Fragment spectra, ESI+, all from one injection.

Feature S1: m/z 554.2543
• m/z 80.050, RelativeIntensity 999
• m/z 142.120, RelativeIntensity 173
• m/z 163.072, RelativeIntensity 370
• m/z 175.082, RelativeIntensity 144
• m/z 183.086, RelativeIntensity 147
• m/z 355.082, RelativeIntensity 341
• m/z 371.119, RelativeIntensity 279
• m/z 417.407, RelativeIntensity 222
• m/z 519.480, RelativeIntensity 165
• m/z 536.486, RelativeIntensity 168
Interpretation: Fragments with one fitting formula: 80.050 C5H6N+. Formula: undetermined. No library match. Observed at 622 s.

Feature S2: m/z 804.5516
• m/z 146.981, RelativeIntensity 53, ann C2H5NaO4P+
• m/z 394.405, RelativeIntensity 217, ann C26H52NO+
• m/z 599.524, RelativeIntensity 62
• m/z 621.481, RelativeIntensity 228
• m/z 624.567, RelativeIntensity 39
• m/z 719.569, RelativeIntensity 57
• m/z 745.463, RelativeIntensity 104
• m/z 745.492, RelativeIntensity 81
• m/z 769.644, RelativeIntensity 47
• m/z 804.549, RelativeIntensity 999, ann precursor
Interpretation: Tentative composition C44H80NNaO8P+. Class: Glycerophospholipids. Observed at 623 s.

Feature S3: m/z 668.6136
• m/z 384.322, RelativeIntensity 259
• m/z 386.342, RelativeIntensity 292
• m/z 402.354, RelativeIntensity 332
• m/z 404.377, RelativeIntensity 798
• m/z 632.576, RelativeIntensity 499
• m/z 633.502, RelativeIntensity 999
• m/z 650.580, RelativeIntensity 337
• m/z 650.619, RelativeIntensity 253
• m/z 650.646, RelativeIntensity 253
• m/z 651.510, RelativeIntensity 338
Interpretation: Tentative composition C44H79N2O2+. What was isolated is the M+1 isotope of that ion. Observed at 624 s.

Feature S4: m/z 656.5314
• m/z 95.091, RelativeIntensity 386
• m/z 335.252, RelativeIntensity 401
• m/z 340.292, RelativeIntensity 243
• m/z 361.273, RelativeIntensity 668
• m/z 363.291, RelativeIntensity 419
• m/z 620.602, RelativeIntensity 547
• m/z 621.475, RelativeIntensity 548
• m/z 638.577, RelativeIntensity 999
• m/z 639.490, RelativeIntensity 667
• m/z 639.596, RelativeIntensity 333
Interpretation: Tentative composition C41H70NO5+. A better scan would help confirm this. Observed at 625 s.

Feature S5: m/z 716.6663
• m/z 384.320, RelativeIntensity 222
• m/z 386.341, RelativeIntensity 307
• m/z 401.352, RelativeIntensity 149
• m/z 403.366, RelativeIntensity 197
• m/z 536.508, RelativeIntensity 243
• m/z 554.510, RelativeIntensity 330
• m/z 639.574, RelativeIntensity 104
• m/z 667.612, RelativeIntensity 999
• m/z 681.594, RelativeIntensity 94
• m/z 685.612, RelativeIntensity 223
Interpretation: Candidate ion formulas, none certain: C45H86N3O3+ (score 0.38, explains 78%). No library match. Observed at 626 s.

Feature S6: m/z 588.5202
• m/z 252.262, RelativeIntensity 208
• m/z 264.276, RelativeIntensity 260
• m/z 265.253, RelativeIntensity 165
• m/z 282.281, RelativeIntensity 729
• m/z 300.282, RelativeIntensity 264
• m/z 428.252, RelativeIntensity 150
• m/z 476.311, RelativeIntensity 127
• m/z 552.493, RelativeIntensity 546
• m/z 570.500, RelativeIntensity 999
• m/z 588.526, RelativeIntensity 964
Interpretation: Tentative composition C34H70NO6+. This ion alone may not settle the call. Observed at 631 s.

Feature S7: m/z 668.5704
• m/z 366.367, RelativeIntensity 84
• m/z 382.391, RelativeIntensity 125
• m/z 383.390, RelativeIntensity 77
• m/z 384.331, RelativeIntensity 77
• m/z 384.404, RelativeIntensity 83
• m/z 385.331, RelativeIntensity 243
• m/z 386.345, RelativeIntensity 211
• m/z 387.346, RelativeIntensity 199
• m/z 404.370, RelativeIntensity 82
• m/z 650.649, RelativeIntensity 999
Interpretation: Tentative composition C42H79KNO2+. This ion alone may not settle the call. Observed at 631 s.

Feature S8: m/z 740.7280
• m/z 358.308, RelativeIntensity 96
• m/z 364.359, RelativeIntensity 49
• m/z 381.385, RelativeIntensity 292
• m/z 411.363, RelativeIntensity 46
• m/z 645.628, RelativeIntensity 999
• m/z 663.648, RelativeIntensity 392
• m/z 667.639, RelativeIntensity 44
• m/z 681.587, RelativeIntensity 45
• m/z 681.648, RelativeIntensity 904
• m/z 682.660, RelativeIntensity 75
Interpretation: Candidate ion formulas, none certain: C50H94NO2+ (score 0.82, explains 71%). If right, neutral C50H90O2, [M+NH4]+. If C50H94NO2+: main product ions: 667.639 C46H83O2+, 663.648 C47H83O+, 645.628 C47H81+, 364.359 C24H46NO+, 358.308 C24H40NO+. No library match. Observed at 636 s.

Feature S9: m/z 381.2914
• m/z 94.065, RelativeIntensity 473, ann C6H8N+
• m/z 136.112, RelativeIntensity 358, ann C9H14N+
• m/z 178.153, RelativeIntensity 122
• m/z 213.101, RelativeIntensity 563, ann C13H13N2O+
• m/z 213.113, RelativeIntensity 100
• m/z 255.148, RelativeIntensity 760, ann C16H19N2O+
• m/z 297.195, RelativeIntensity 999, ann C19H25N2O+ (loss of C6H12)
• m/z 339.238, RelativeIntensity 753
• m/z 339.252, RelativeIntensity 230
• m/z 381.286, RelativeIntensity 556, ann precursor
Interpretation: [M+H]+ of C25H36N2O; a weak lead is 1,3-bis[2,6-di(propan-2-yl)phenyl]urea, CC(C)c1cccc(C(C)C)c1NC(=O)Nc1c(C(C)C)cccc1C(C)C or something close to it. Class: Benzene and substituted derivatives. Observed at 640 s.
Structure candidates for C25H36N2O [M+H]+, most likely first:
1,3-bis[2,6-di(propan-2-yl)phenyl]urea, CC(C)c1cccc(C(C)C)c1NC(=O)Nc1c(C(C)C)cccc1C(C)C (37%)
something else (63%)

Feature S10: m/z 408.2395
• m/z 91.055, RelativeIntensity 119, ann C7H7+
• m/z 105.070, RelativeIntensity 205, ann C8H9+
• m/z 107.050, RelativeIntensity 748, ann C7H7O+
• m/z 121.065, RelativeIntensity 103, ann C8H9O+
• m/z 133.063, RelativeIntensity 999
• m/z 145.064, RelativeIntensity 90, ann C10H9O+
• m/z 147.080, RelativeIntensity 303, ann C10H11O+
• m/z 149.022, RelativeIntensity 137, ann C8H5O3+
• m/z 181.084, RelativeIntensity 562
• m/z 223.130, RelativeIntensity 75
Interpretation: C22H34NO6+; most likely C22H30O6 as [M+NH4]+. No structure assigned. Observed at 640 s.

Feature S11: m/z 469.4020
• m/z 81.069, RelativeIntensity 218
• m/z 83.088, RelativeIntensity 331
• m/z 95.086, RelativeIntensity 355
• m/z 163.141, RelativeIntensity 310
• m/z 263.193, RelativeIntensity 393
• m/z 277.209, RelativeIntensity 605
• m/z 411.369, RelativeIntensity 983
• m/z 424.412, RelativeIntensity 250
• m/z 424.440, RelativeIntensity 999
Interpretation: Tentative composition C32H53O2+. This ion alone may not settle the call. Observed at 640 s.

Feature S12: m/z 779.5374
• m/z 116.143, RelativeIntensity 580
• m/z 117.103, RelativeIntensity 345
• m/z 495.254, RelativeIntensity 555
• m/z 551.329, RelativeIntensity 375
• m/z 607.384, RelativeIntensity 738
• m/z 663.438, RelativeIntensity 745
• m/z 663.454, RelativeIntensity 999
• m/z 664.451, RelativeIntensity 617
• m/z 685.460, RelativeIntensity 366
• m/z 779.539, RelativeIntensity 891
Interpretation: Fragments with one fitting formula: 117.103 C5H13N2O+, 116.143 C7H18N+. Formula: undetermined. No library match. Observed at 652 s.

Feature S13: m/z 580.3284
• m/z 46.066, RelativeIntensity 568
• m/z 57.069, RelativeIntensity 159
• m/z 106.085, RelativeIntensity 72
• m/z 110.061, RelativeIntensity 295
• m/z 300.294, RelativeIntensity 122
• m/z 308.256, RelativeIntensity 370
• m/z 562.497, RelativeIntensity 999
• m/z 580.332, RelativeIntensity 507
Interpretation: Fragments with one fitting formula: 110.061 C6H8NO+, 57.069 C4H9+, 46.066 C2H8N+. Formula: undetermined. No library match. Observed at 660 s.

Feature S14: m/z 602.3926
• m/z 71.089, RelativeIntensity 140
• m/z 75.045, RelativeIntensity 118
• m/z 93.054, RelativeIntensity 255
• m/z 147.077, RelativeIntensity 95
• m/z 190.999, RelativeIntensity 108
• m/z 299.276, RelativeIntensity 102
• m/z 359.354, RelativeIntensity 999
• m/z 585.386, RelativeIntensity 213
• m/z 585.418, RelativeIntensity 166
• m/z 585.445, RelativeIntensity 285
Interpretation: Fragments with one fitting formula: 93.054 C3H9O3+, 75.045 C3H7O2+. Formula: undetermined. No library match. Observed at 660 s.

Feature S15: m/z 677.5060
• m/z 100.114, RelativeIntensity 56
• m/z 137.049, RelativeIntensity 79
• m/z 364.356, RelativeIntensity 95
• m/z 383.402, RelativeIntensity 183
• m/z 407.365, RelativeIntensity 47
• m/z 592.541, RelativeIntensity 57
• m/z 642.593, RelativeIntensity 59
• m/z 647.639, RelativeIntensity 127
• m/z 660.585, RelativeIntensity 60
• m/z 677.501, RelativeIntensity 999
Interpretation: Fragments with one fitting formula: 100.114 C6H14N+. Formula: undetermined. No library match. Observed at 662 s.

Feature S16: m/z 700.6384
• m/z 355.299, RelativeIntensity 64
• m/z 384.327, RelativeIntensity 356, ann C26H42NO+
• m/z 400.354, RelativeIntensity 52
• m/z 401.355, RelativeIntensity 286, ann C26H45N2O+
• m/z 664.605, RelativeIntensity 57
• m/z 664.637, RelativeIntensity 43
• m/z 665.598, RelativeIntensity 999, ann C44H77N2O2+ (loss of H2O + NH3)
• m/z 682.572, RelativeIntensity 52
• m/z 683.592, RelativeIntensity 167
• m/z 683.619, RelativeIntensity 100
Interpretation: Tentative composition C44H82N3O3+. Observed at 664 s.

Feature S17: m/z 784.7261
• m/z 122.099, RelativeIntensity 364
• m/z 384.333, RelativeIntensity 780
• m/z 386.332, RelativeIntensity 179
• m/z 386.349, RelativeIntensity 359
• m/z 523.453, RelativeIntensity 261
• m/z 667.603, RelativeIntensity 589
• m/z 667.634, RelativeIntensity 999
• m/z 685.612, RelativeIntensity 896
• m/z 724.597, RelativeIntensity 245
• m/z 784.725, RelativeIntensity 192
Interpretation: Formula: undetermined. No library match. Observed at 664 s.

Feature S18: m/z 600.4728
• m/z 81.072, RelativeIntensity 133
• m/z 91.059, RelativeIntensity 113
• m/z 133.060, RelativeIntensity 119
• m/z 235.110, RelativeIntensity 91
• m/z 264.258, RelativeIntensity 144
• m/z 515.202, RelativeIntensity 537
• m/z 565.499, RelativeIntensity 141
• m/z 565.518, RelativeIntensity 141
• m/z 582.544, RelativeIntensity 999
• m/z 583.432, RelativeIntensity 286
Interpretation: Formula: undetermined. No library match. Observed at 665 s.

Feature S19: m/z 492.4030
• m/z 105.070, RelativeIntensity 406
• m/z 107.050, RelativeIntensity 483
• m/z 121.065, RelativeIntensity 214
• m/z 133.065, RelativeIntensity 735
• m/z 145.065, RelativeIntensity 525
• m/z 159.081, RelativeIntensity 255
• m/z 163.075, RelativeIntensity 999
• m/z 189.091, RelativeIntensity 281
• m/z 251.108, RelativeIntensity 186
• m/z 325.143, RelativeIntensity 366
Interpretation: Candidate ion formulas, none certain: C30H54NO4+ (score 0.52, explains 76%). If right, neutral C30H53NO4, [M+H]+. If C30H54NO4+: fragment formulas: 189.091 C12H13O2+, 163.075 C10H11O2+, 159.081 C11H11O+, 145.065 C10H9O+, 133.065 C9H9O+, 121.065 C8H9O+, 107.050 C7H7O+, 105.070 C8H9+. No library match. Observed at 669 s.

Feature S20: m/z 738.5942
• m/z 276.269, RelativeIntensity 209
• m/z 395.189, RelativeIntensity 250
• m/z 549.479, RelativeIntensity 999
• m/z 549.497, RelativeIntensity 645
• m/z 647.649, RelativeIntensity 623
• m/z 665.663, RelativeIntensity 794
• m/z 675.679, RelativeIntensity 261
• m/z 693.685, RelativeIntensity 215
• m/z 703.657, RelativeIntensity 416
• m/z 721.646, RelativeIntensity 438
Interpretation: Tentative composition C43H80NO8+. This ion alone may not settle the call. Observed at 673 s.

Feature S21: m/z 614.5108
• m/z 80.051, RelativeIntensity 75, ann C5H6N+
• m/z 105.071, RelativeIntensity 22, ann C8H9+
• m/z 147.083, RelativeIntensity 21
• m/z 227.200, RelativeIntensity 37, ann C14H27O2+
• m/z 332.292, RelativeIntensity 19
• m/z 358.312, RelativeIntensity 103, ann C24H40NO+
• m/z 359.308, RelativeIntensity 140
• m/z 376.343, RelativeIntensity 68, ann C21H46NO4+
• m/z 535.417, RelativeIntensity 24
• m/z 614.507, RelativeIntensity 999, ann precursor
Interpretation: The ion is C37H69NNaO4+. This ion alone may not settle the call. Observed at 674 s.

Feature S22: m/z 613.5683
• m/z 105.070, RelativeIntensity 180, ann C8H9+
• m/z 133.065, RelativeIntensity 59, ann C9H9O+
• m/z 163.077, RelativeIntensity 71, ann C10H11O2+
• m/z 195.040, RelativeIntensity 69
• m/z 268.995, RelativeIntensity 97
• m/z 357.071, RelativeIntensity 137
• m/z 358.074, RelativeIntensity 50
• m/z 358.310, RelativeIntensity 999, ann C24H40NO+
• m/z 375.337, RelativeIntensity 403, ann C24H43N2O+
• m/z 613.561, RelativeIntensity 723, ann precursor
Interpretation: Tentative composition C40H73N2O2+. This ion alone may not settle the call. Observed at 675 s.

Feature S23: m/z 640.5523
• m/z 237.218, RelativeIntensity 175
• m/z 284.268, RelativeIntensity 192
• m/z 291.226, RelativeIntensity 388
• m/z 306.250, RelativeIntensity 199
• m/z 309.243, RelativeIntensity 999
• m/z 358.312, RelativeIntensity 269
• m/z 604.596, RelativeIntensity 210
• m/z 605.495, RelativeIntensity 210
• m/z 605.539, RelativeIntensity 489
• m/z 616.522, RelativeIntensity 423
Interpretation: Tentative composition C38H74NO6+. A better scan would help confirm this. Observed at 676 s.

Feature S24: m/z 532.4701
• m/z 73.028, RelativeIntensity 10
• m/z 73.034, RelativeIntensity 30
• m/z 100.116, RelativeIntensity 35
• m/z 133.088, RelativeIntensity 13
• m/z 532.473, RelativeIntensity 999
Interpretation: Tentative composition C32H63NNaO3+. This ion alone may not settle the call. Observed at 677 s.

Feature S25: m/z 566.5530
• m/z 195.036, RelativeIntensity 89
• m/z 256.265, RelativeIntensity 41, ann C16H34NO+
• m/z 280.299, RelativeIntensity 77, ann C19H38N+
• m/z 298.311, RelativeIntensity 108, ann C19H40NO+
• m/z 530.534, RelativeIntensity 51, ann C36H68NO+ (loss of 2 H2O)
• m/z 548.537, RelativeIntensity 999, ann C36H70NO2+ (loss of H2O)
• m/z 566.551, RelativeIntensity 408, ann precursor
Interpretation: C36H72NO3+; most likely C36H71NO3 as [M+H]+. No structure assigned. Class: Sphingolipids. Observed at 680 s.

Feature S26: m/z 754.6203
• m/z 278.289, RelativeIntensity 85
• m/z 290.288, RelativeIntensity 473
• m/z 556.532, RelativeIntensity 87, ann C34H70NO4+
• m/z 556.559, RelativeIntensity 126
• m/z 574.551, RelativeIntensity 283, ann C38H72NO2+
• m/z 574.573, RelativeIntensity 166
• m/z 645.629, RelativeIntensity 335
• m/z 681.648, RelativeIntensity 417
• m/z 736.606, RelativeIntensity 999, ann C44H82NO7+ (loss of H2O)
• m/z 754.618, RelativeIntensity 210, ann precursor
Interpretation: Likely the lipid HexCer 38:2;O2 (C44H83NO8, [M+H]+). Observed at 690 s.

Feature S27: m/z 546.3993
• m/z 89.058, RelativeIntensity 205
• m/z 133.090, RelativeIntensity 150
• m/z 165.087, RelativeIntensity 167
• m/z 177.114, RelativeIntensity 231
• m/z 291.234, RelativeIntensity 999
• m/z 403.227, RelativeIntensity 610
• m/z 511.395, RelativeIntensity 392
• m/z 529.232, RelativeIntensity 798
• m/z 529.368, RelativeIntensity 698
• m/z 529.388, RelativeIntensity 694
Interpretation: Fragments with one fitting formula: 89.058 C4H9O2+. Often a marker: 89.058 (polyethylene glycol unit); isomers are possible. Formula: undetermined. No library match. Observed at 695 s.

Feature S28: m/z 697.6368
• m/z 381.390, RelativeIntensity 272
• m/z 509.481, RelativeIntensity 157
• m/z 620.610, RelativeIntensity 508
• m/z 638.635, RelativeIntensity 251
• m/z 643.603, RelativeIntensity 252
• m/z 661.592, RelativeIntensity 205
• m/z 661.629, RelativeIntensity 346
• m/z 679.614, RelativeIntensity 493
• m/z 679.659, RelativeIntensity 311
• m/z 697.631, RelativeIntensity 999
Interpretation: Neutral losses: 3 H2O to 643.603. Formula: undetermined. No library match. Observed at 697 s.

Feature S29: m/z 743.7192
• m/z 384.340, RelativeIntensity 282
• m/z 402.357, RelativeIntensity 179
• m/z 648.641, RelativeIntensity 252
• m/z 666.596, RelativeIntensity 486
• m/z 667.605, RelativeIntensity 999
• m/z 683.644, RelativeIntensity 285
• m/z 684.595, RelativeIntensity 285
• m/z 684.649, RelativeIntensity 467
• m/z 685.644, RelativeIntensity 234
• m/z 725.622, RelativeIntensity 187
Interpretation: Neutral losses: C3H9N to 684.649. Formula: undetermined. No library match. Observed at 698 s.

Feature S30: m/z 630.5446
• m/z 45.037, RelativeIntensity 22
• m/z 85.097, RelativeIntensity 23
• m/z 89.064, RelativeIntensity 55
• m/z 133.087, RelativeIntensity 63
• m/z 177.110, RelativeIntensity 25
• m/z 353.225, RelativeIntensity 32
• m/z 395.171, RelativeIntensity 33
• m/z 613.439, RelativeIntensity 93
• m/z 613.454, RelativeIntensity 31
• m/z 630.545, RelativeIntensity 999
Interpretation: The ion is C38H73NNaO4+. This ion alone may not settle the call. Observed at 701 s.

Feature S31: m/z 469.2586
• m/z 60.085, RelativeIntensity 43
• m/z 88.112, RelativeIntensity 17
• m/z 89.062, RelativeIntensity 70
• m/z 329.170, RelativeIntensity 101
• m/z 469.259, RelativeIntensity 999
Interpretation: Tentative composition C26H38NaO6+. This ion alone may not settle the call. Observed at 705 s.

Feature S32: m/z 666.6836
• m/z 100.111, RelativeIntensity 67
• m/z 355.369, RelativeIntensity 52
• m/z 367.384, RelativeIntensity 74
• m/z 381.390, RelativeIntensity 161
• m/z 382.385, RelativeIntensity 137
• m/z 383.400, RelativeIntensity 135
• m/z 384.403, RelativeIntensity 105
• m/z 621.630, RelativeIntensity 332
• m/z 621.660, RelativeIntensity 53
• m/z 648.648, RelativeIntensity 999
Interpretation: Neutral losses: C2H7N to 621.630. Fragments with one fitting formula: 100.111 C6H14N+. Formula: undetermined. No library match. Observed at 708 s.

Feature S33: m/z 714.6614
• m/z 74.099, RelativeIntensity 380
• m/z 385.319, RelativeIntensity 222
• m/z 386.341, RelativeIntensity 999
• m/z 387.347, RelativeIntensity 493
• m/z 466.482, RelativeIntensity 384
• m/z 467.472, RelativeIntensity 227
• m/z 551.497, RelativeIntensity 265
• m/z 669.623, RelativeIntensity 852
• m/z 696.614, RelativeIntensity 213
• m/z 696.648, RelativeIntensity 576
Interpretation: Neutral losses: H2O to 696.648. Formula: undetermined. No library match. Observed at 709 s.

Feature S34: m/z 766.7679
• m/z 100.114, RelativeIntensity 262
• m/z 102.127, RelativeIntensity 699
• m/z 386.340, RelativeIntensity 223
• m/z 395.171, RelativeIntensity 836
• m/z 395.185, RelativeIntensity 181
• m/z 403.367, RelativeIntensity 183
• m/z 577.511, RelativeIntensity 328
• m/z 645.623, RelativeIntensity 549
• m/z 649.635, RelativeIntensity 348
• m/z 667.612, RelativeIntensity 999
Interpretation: Fragments with one fitting formula: 102.127 C6H16N+, 100.114 C6H14N+. Formula: undetermined. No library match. Observed at 711 s.

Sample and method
Source given for the study: unidentified soil organisms
MS platform: TripleTOF 5600
Material: soil
Method: positive mode, TripleTOF 5600
Title: Nitrogen deposition soil samples
Keywords: untargeted soil metabolomics
Repository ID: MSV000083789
